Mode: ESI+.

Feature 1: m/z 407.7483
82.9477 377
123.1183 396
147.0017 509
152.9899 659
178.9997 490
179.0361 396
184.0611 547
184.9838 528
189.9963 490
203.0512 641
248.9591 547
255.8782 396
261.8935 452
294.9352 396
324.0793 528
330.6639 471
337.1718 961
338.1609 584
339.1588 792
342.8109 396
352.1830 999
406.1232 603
No confident formula. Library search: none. Retention 569 s.

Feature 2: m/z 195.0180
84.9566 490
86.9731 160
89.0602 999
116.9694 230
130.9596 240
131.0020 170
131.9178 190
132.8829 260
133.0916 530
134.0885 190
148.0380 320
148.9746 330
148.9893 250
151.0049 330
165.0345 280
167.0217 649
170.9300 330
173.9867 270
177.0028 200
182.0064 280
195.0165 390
Mass differences fit CO to 167.0217, CH2O2 + H2O to 131.0020. No confident formula. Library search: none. Retention 54 s.

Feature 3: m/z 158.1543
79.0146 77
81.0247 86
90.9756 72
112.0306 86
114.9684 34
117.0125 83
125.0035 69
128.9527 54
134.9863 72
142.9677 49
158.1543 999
Best ion formula, uncertain: C9H20NO+. This scan alone may not settle the call. Retention 183 s.

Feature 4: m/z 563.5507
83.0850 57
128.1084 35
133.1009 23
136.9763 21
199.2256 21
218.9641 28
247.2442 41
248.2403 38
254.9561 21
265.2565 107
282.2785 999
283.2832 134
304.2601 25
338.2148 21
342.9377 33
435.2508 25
A weak lead: FA 18:1 amide, C18H35NO, [2M+H]+. Another ion of the same compound would help confirm this. Retention 413 s.
Peaks: 83.0850 = C6H11+; 282.2785 = C18H36NO+

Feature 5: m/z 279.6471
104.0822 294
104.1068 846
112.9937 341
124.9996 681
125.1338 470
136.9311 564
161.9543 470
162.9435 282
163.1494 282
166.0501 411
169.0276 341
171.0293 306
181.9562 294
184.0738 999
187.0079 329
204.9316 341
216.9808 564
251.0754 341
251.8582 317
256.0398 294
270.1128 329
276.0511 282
No confident formula. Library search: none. Retention 250 s.

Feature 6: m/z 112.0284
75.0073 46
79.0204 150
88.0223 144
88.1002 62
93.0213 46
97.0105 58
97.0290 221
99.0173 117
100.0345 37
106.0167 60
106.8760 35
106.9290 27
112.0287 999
No confident formula. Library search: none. Retention 168 s.

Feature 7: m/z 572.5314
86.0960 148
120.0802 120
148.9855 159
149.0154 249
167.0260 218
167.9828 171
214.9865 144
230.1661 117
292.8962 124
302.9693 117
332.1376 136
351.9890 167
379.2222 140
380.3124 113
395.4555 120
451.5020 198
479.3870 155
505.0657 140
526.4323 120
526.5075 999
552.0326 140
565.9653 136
No confident formula. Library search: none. Retention 242 s.

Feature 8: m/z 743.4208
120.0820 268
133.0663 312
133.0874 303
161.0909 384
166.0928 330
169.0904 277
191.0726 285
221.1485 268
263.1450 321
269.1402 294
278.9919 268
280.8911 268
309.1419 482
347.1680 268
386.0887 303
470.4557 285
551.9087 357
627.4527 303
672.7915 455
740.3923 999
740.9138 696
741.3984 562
No confident formula. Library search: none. Retention 147 s.

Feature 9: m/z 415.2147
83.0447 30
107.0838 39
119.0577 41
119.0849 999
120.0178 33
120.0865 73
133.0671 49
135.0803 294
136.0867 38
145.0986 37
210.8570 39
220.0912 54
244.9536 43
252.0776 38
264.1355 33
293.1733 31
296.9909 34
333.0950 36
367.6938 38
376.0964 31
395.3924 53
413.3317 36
No confident formula. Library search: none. Retention 215 s.

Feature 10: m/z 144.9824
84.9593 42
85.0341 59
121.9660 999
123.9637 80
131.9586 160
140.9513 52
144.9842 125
Reads as inorganic or metal-containing ion. Retention 509 s.

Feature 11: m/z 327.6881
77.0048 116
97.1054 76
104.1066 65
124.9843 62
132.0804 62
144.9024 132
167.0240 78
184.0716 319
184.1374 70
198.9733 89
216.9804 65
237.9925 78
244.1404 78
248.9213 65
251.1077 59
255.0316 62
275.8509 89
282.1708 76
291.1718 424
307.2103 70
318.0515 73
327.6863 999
No confident formula. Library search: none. Retention 326 s.

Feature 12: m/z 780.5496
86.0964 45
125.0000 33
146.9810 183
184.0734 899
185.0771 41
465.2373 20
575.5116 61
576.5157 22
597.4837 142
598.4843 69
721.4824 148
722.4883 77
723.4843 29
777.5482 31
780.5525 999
Best ion formula, uncertain: C42H80NNaO8P+. Class: Glycerophospholipids. Retention 555 s.
Peaks: 86.0964 = C5H12N+; 146.9810 = C2H5NaO4P+; 780.5525 = precursor

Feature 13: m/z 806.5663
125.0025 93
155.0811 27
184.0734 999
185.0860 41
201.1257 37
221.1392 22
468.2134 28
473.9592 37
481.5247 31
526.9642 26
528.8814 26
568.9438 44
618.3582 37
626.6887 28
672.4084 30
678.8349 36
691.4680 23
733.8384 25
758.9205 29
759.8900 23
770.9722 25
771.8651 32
Probably PC 38:6, C46H80NO8P, as [M+H]+. Retention 368 s.
Peaks: 184.0734 = C5H15NO4P+

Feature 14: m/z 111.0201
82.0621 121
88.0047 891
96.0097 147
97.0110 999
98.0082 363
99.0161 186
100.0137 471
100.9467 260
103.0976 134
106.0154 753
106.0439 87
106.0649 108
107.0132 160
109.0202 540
No confident formula. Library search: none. Retention 617 s.

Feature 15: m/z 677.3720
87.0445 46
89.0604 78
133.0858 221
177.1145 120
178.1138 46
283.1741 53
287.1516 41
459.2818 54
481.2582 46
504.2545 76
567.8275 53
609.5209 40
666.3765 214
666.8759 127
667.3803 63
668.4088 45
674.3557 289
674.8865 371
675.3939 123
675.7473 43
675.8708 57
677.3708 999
No confident formula. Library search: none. Retention 144 s.

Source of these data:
Sample origin: Mus musculus
Mass spectrometer: Bruker impact HD (Q-TOF)
Time: embryonic day 15.5
Title: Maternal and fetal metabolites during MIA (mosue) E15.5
Tags: pregnancy, microbiome, fetomaternal, E15.5
